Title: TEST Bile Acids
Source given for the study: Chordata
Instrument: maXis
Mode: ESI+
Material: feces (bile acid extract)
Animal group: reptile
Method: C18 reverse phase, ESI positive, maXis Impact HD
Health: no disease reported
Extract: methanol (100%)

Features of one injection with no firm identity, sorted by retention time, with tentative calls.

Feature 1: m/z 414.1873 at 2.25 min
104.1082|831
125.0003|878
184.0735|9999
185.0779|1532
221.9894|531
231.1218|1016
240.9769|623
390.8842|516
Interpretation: Tentatively the lipid LPC 8:1;O2 (C16H32NO9P, [M+H]+).
Peak assignments: 125.0003 C2H6O4P+

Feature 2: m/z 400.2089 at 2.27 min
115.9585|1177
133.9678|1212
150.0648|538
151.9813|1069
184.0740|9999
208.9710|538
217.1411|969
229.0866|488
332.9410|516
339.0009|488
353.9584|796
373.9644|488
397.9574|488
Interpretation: Tentative composition C16H35NO8P+.

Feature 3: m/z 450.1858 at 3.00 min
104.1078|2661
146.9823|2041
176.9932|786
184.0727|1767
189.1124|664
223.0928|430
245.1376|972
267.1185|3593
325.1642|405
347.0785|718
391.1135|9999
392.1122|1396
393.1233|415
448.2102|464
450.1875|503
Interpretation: Likely the lipid LPC 9:1;O2 (C17H34NO9P, [M+Na]+).
Peak assignments: 104.1078 C5H14NO+; 146.9823 C2H5NaO4P+; 176.9932 C3H7NaO5P+; 189.1124 C9H17O4+; 391.1135 C14H25NaO9P+ loss of C3H9N; 450.1875 precursor

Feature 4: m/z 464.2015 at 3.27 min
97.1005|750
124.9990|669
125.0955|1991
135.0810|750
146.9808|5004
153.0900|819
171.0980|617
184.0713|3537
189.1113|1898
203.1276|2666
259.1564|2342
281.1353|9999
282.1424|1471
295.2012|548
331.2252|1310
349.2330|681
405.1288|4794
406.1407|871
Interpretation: Tentatively the lipid LPC 10:1;O2 (C18H36NO9P, [M+Na]+).
Peak assignments: 97.1005 C7H13+; 125.0955 C8H13O+; 135.0810 C9H11O+; 146.9808 C3HNO6+•; 203.1276 C10H19O4+; 259.1564 C16H21NO2+•; 281.1353 C13H22NaO5+; 405.1288 C15H27NaO9P+ loss of C3H9N

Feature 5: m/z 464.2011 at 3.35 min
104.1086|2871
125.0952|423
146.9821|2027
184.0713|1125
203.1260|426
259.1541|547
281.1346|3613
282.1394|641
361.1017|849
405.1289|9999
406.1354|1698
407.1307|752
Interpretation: Tentatively the lipid LPC 10:1;O2 (C18H36NO9P, [M+Na]+).
Peak assignments: 125.0952 C8H13O+; 146.9821 C2H5NaO4P+; 259.1541 C13H23O5+; 361.1017 C13H23NaO8P+; 405.1289 C15H27NaO9P+ loss of C3H9N

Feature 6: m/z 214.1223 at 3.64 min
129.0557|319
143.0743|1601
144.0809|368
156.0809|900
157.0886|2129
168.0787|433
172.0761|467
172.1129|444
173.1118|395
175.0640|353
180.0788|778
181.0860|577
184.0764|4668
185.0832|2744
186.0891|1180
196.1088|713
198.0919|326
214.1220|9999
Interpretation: Losses from the precursor: C3H6 to 172.0761. Candidate ion formulas, none certain: C14H16NO+ 0.93. Top candidate: [M+H]+ of C14H15NO. If C14H16NO+: peaks explained: 198.0919 C13H12NO+, 172.1129 C12H14N+, 172.0761 C11H10NO+, 156.0809 C11H10N+, 144.0809 C10H10N+. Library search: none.

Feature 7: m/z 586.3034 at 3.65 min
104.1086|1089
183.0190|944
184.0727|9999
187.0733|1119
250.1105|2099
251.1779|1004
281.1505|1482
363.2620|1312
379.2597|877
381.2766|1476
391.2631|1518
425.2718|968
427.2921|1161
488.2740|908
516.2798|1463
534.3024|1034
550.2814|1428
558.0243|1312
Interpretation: Losses from the precursor: 2 H2O to 550.2814. Formula: undetermined. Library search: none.

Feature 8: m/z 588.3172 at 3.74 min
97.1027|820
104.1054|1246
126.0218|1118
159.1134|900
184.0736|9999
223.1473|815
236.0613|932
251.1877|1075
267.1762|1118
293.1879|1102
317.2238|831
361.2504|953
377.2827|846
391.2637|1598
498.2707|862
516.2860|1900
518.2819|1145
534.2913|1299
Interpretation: By mass alone: 159.1134 C7H15N2O2+. Formula: undetermined. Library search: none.

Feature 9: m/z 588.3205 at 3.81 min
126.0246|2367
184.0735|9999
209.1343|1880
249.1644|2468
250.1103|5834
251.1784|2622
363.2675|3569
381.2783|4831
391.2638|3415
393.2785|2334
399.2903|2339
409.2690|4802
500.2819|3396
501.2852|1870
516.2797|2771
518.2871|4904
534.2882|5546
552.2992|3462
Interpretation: Losses from the precursor: 2 H2O to 552.2992, 3 H2O to 534.2882. Formula: undetermined. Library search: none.

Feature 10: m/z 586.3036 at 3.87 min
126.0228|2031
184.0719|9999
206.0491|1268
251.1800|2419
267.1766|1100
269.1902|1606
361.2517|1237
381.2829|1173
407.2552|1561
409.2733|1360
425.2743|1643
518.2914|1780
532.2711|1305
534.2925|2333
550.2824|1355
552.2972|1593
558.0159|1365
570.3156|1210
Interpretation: Losses from the precursor: 2 H2O to 550.2824, 3 H2O to 532.2711. Formula: undetermined. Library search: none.

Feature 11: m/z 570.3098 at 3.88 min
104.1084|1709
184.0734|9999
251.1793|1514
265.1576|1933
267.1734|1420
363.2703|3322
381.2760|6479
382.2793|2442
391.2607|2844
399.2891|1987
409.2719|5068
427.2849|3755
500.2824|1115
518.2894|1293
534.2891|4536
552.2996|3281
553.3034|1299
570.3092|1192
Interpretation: Losses from the precursor: H2O to 552.2996, 2 H2O to 534.2891. Formula: undetermined. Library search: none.

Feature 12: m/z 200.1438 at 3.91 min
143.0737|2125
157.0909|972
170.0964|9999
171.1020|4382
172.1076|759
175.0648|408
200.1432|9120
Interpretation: Tentative composition C14H18N+. The call may need more than this one scan.
Peak assignments: 143.0737 C10H9N+•; 170.0964 C12H12N+ loss of C2H6; 200.1432 precursor

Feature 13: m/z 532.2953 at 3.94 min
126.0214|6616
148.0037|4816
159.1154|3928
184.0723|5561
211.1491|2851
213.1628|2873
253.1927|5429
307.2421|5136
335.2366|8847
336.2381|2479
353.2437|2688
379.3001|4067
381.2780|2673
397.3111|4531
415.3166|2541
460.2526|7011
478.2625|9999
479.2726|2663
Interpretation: Formula: undetermined. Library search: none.

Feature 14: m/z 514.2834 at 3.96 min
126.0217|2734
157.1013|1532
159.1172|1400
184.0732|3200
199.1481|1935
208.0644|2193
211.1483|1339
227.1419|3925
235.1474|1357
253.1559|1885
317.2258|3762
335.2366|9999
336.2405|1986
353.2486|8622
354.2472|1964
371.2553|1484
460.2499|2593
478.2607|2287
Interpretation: By mass alone: 159.1172 C12H15+, 157.1013 C12H13+. Formula: undetermined. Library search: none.

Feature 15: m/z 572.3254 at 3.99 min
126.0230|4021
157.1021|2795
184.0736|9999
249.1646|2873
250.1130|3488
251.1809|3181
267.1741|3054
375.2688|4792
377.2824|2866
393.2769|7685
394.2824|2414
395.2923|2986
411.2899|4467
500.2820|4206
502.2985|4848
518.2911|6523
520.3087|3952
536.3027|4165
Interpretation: Formula: undetermined. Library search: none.

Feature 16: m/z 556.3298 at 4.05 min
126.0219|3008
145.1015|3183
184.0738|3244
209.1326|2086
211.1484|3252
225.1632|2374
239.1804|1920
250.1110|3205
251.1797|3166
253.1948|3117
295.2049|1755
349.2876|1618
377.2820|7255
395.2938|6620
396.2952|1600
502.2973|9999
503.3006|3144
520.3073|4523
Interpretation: Losses from the precursor: 3 H2O to 502.2973. By mass alone: 145.1015 C11H13+. Formula: undetermined. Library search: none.

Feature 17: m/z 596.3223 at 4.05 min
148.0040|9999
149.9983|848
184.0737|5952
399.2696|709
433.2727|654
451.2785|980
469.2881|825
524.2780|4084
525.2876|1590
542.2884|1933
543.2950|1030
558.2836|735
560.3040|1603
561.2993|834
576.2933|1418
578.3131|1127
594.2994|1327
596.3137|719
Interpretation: Losses from the precursor: H2O to 578.3131. Formula: undetermined. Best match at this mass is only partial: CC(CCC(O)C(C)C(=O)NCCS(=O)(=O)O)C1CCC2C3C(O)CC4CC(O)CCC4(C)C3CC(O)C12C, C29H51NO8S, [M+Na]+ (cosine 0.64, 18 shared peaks).

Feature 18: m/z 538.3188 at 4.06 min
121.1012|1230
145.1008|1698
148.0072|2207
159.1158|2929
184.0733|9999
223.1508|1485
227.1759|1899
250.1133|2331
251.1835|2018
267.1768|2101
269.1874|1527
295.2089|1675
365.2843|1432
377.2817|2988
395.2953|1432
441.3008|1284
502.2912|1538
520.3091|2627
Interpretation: Losses from the precursor: H2O to 520.3091. By mass alone: 145.1008 C11H13+, 121.1012 C9H13+. Formula: undetermined. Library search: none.

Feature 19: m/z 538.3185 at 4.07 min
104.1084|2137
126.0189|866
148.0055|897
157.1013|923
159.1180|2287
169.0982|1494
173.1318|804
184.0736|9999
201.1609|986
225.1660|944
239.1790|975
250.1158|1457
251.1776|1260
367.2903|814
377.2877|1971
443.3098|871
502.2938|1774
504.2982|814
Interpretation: By mass alone: 157.1013 C12H13+, 126.0189 C5H4NO3+. Formula: undetermined. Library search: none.

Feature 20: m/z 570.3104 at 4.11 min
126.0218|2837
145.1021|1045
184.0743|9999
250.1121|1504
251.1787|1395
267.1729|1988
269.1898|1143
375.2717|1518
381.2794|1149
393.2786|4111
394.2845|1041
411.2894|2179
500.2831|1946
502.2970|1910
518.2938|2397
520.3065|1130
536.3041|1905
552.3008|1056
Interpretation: Losses from the precursor: H2O to 552.3008. Formula: undetermined. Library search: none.

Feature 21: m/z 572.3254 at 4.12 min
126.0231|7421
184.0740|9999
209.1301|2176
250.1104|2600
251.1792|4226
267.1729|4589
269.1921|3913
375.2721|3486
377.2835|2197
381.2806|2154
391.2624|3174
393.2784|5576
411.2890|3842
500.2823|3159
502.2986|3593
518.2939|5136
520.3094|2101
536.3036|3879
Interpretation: Losses from the precursor: 2 H2O to 536.3036, 3 H2O to 518.2939. Formula: undetermined. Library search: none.

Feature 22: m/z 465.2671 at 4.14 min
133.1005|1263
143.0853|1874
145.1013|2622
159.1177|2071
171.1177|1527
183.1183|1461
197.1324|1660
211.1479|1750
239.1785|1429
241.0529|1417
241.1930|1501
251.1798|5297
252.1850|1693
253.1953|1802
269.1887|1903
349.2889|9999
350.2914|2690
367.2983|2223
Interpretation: Ion formula C26H41O5S+; adduct and structure open. This ion alone may not settle the call.

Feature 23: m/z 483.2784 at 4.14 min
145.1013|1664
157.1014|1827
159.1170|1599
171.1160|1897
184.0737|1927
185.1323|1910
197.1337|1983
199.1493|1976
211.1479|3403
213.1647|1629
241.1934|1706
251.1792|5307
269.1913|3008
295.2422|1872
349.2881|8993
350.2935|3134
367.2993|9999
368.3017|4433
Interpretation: Ion formula C26H43O6S+; adduct and structure open.

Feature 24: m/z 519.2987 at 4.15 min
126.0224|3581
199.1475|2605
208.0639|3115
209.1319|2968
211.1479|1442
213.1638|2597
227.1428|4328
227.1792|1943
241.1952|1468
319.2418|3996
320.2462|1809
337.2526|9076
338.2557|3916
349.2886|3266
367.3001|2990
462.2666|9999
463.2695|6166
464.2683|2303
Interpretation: Formula: undetermined. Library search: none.

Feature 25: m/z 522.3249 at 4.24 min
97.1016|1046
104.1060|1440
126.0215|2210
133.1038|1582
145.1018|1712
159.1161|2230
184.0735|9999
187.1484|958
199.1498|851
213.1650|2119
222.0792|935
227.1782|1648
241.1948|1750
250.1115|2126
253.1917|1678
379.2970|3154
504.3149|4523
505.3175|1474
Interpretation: Losses from the precursor: H2O to 504.3149. By mass alone: 145.1018 C11H13+, 97.1016 C7H13+. Formula: undetermined. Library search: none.
